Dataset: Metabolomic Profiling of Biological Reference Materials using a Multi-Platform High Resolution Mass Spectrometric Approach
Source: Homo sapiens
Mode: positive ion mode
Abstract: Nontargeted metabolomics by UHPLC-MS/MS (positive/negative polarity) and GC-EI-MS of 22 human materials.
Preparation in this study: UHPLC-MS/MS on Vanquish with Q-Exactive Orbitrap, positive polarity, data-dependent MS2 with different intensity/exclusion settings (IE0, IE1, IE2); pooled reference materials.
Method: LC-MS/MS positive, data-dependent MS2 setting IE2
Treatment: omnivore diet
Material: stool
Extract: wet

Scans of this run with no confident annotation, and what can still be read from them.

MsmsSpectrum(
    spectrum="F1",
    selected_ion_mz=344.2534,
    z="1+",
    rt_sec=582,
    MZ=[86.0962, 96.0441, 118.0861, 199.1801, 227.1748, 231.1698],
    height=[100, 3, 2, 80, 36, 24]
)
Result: Tentatively Leu-Ile-Val, CCC(C)C(NC(=O)C(N)CC(C)C)C(=O)NC(C(=O)O)C(C)C or a related isomer (C17H33N3O4, [M+H]+). Confidence 0.52.
Peaks:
- 231.1698: C11H23N2O3+ (C6H11NO lost)
- 227.1748: C12H23N2O2+ (C5H11NO2 lost)
- 199.1801: C11H23N2O+ (C6H11NO3 lost)
- 86.0962: C5H12N+
Structure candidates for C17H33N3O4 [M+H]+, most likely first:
- Ile-Ile-Val, CCC(C)C(N)C(=O)NC(C(=O)NC(C(=O)O)C(C)C)C(C)CC, p=0.18
- Leu-Ile-Val, CCC(C)C(NC(=O)C(N)CC(C)C)C(=O)NC(C(=O)O)C(C)C, p=0.07
- Ile-Leu-Val, CCC(C)C(N)C(=O)NC(CC(C)C)C(=O)NC(C(=O)O)C(C)C, p=0.07
- Leu-Leu-Val, CC(C)CC(N)C(=O)NC(CC(C)C)C(=O)NC(C(=O)O)C(C)C, p=0.05
- other, p=0.63

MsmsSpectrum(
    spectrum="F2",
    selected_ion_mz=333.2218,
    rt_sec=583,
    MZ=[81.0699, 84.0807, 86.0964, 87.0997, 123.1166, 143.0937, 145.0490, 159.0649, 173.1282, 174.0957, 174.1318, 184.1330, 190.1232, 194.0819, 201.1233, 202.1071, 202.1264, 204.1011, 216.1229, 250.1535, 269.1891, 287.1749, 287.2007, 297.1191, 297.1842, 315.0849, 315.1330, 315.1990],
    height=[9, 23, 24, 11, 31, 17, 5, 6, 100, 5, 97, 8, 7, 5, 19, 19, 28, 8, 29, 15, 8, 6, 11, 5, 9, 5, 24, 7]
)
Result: By mass alone: 173.1282 C8H17N2O2+, 123.1166 C9H15+, 86.0964 C5H12N+, 84.0807 C5H10N+, 81.0699 C6H9+. Commonly read as 86.0964 (leucine or isoleucine immonium), 84.0807 (lysine or pipecolate immonium), though other structures fit. No formula scored well. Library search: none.

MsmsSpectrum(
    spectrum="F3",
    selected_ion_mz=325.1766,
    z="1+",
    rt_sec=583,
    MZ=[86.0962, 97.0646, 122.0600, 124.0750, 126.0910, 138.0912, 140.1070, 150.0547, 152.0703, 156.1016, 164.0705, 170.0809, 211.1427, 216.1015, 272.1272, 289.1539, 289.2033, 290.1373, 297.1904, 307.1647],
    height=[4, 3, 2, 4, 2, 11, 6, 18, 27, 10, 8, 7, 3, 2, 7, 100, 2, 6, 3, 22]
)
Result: C16H25N2O5+; most likely C16H24N2O5 as [M+H]+. No structure assigned. Confidence 0.74.
Peaks:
- 307.1647: C16H23N2O4+ (H2O lost)
- 290.1373: C16H20NO4+ (H2O + NH3 lost)
- 289.1539: C16H21N2O3+ (2 H2O lost)
- 272.1272: C16H18NO3+ (2 H2O + NH3 lost)
- 170.0809: C8H12NO3+ (C8H13NO2 lost)
- 164.0705: C9H10NO2+ (C7H15NO3 lost)
- 156.1016: C8H14NO2+ (C8H11NO3 lost)
- 152.0703: C8H10NO2+ (C8H15NO3 lost)
- 150.0547: C8H8NO2+ (C8H17NO3 lost)
- 140.1070: C8H14NO+ (C8H11NO4 lost)
- 138.0912: C8H12NO+ (C8H13NO4 lost)

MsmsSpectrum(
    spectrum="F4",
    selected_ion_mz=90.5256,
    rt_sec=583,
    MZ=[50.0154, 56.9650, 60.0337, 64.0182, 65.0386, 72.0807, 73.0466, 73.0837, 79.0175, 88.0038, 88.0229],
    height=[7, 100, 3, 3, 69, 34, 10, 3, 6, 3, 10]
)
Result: No formula scored well. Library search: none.

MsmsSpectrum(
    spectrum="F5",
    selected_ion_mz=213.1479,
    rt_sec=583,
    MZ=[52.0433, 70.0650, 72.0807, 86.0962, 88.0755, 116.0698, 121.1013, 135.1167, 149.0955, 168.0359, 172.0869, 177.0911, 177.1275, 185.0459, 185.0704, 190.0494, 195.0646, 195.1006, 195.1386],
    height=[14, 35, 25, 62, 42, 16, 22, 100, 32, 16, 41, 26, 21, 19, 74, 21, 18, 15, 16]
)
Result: Precursor loses H2O to 195.1386, 2 H2O to 177.1275. By mass alone: 135.1167 C10H15+, 121.1013 C9H13+. No formula scored well. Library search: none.

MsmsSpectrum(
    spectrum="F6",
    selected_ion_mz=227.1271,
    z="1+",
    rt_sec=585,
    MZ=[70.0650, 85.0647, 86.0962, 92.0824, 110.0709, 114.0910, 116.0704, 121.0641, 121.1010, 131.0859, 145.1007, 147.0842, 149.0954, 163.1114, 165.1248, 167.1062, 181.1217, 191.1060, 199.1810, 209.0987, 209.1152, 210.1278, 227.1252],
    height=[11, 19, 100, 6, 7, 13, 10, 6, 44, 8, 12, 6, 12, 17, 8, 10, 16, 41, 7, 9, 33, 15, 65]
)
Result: Precursor loses 2 H2O to 191.1060, CH2O2 to 181.1217, C2H4O2 to 167.1062, CH2O2 + H2O to 163.1114. By mass alone: 163.1114 C11H15O+, 149.0954 C10H13O+, 121.1010 C9H13+, 121.0641 C8H9O+, 110.0709 C5H8N3+, 86.0962 C5H12N+, 85.0647 C5H9O+, 70.0650 C4H8N+. Commonly read as 86.0962 (leucine or isoleucine immonium), though other structures fit. No formula scored well. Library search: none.

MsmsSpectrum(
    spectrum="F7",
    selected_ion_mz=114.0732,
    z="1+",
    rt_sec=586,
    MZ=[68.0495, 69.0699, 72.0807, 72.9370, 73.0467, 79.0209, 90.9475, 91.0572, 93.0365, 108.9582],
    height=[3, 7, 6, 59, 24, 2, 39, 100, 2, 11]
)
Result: No formula scored well. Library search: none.

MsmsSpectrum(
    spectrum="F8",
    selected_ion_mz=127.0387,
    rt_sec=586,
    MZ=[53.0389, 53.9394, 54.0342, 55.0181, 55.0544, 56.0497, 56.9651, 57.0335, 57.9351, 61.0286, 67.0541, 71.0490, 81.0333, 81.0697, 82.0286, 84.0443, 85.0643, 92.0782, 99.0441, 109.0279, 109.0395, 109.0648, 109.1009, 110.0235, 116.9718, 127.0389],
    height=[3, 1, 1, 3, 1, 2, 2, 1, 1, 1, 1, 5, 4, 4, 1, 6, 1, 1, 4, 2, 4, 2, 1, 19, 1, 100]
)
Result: Ion formula C6H7O3+; adduct and structure open.

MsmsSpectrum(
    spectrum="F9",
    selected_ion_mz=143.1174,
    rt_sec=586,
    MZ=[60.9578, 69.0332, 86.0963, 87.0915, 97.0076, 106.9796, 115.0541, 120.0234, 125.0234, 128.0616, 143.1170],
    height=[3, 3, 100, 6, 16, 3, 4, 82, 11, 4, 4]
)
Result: Tentative composition C7H15N2O+. Possibly formed in the source.

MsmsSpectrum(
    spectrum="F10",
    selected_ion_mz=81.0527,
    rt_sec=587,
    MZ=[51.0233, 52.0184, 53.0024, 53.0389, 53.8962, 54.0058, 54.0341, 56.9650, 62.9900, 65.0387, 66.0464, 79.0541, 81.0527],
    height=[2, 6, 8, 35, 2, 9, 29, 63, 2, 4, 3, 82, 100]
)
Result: No formula scored well. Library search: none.

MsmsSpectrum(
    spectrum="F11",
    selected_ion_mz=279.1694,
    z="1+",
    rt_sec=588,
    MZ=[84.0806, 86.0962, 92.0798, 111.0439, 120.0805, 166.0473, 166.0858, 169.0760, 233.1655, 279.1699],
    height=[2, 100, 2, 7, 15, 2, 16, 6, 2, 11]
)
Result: Likely H-Leu-Phe-OH, CC(C)CC(N)C(=O)NC(Cc1ccccc1)C(=O)O or a close isomer (C15H22N2O3, [M+H]+). Confidence 0.73.
Peaks:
- 279.1699: C15H23N2O3+ (precursor)
- 166.0858: C9H12NO2+ (C6H11NO lost)
- 120.0805: C8H10N+ (C7H13NO3 lost)
- 111.0439: C6H7O2+ (C9H16N2O lost)
- 86.0962: C5H12N+ (C10H11NO3 lost)
Structure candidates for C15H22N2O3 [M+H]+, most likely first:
- H-Leu-Phe-OH, CC(C)CC(N)C(=O)NC(Cc1ccccc1)C(=O)O, p=0.41
- H-Ile-Phe, CCC(C)C(N)C(=O)NC(Cc1ccccc1)C(=O)O, p=0.06
- other, p=0.53

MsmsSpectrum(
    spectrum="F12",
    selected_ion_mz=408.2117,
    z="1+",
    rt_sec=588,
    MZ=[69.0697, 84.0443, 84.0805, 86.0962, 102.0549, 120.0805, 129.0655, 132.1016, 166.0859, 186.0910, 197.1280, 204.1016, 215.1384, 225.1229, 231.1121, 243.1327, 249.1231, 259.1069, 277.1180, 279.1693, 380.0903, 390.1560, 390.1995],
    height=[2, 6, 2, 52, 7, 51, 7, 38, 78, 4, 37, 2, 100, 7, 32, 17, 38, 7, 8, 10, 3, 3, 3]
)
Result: Tentatively Glu-Ile-Phe, CCC(C)C(NC(=O)C(N)CCC(=O)O)C(=O)NC(Cc1ccccc1)C(=O)O or a related isomer (C20H29N3O6, [M+H]+). Confidence 0.53.
Peaks:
- 279.1693: C15H23N2O3+ (C5H7NO3 lost)
- 277.1180: C14H17N2O4+ (C6H13NO2 lost)
- 259.1069: C14H15N2O3+ (C6H15NO3 lost)
- 249.1231: C13H17N2O3+ (C7H13NO3 lost)
- 243.1327: C11H19N2O4+ (C9H11NO2 lost)
- 231.1121: C13H15N2O2+ (C7H15NO4 lost)
- 225.1229: C11H17N2O3+ (C9H13NO3 lost)
- 215.1384: C10H19N2O3+ (C10H11NO3 lost)
- 197.1280: C10H17N2O2+
- 166.0859: C9H12NO2+
- 132.1016: C6H14NO2+
- 129.0655: C5H9N2O2+
- 120.0805: C8H10N+
- 102.0549: C4H8NO2+
- 86.0962: C5H12N+
- 84.0443: C4H6NO+
Structure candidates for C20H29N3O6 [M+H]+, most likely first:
- Glu-Leu-Phe, CC(C)CC(NC(=O)C(N)CCC(=O)O)C(=O)NC(Cc1ccccc1)C(=O)O, p=0.30
- Glu-Ile-Phe, CCC(C)C(NC(=O)C(N)CCC(=O)O)C(=O)NC(Cc1ccccc1)C(=O)O, p=0.28
- other, p=0.42

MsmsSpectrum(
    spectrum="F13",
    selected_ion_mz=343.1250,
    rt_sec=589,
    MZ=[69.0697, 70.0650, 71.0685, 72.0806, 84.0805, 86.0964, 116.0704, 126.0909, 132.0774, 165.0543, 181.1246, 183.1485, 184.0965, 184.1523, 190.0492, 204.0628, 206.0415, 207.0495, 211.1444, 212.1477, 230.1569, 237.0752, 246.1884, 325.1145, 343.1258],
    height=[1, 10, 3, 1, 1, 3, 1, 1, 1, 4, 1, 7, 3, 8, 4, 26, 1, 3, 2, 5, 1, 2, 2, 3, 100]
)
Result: Precursor loses H2O to 325.1145. By mass alone: 86.0964 C5H12N+, 84.0805 C5H10N+, 70.0650 C4H8N+. Commonly read as 70.0650 (proline immonium), though other structures fit. No formula scored well. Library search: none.

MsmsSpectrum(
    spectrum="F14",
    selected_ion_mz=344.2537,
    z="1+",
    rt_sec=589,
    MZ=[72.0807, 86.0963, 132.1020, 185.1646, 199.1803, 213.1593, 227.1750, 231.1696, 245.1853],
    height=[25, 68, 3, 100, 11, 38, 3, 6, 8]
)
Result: Tentatively Val-Leu-Ile, CCC(C)C(NC(=O)C(CC(C)C)NC(=O)C(N)C(C)C)C(=O)O or a related isomer (C17H33N3O4, [M+H]+). Class: Polypeptides. Confidence 0.51.
Peaks:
- 245.1853: C12H25N2O3+ (C5H9NO lost)
- 231.1696: C11H23N2O3+ (C6H11NO lost)
- 213.1593: C11H21N2O2+ (C6H13NO2 lost)
- 199.1803: C11H23N2O+ (C6H11NO3 lost)
- 185.1646: C10H21N2O+ (C7H13NO3 lost)
- 86.0963: C5H12N+
- 72.0807: C4H10N+

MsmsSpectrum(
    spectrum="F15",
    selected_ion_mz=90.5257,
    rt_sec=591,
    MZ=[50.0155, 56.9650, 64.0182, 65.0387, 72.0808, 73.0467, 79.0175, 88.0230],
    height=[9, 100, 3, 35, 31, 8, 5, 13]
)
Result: No formula scored well. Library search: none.

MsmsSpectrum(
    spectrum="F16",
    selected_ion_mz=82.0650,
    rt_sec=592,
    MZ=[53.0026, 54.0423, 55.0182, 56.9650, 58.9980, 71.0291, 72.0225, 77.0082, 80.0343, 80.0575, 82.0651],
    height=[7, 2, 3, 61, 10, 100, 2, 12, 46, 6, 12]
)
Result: Ion formula C5H8N+; adduct and structure open. This ion alone may not settle the call. Much of the strong signal is not assigned to this ion.

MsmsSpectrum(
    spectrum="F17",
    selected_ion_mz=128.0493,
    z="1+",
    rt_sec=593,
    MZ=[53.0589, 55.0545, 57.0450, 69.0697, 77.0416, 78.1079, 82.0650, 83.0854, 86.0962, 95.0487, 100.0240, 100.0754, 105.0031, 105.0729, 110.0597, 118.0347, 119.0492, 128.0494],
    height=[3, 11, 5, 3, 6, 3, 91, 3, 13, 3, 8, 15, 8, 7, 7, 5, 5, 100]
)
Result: No formula scored well. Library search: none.

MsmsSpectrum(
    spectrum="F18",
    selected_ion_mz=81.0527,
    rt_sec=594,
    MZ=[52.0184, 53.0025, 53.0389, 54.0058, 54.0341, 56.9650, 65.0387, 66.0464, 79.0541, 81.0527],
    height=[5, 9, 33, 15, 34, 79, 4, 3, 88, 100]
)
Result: No formula scored well. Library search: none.

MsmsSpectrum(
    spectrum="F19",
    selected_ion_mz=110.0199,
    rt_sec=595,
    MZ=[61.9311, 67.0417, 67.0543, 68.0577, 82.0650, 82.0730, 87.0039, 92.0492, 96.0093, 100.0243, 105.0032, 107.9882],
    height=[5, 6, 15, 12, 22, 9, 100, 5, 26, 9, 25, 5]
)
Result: Reads as magnesium adduct ion (MgC2H4N3O+). This scan alone may not settle the call. Confidence 0.90.
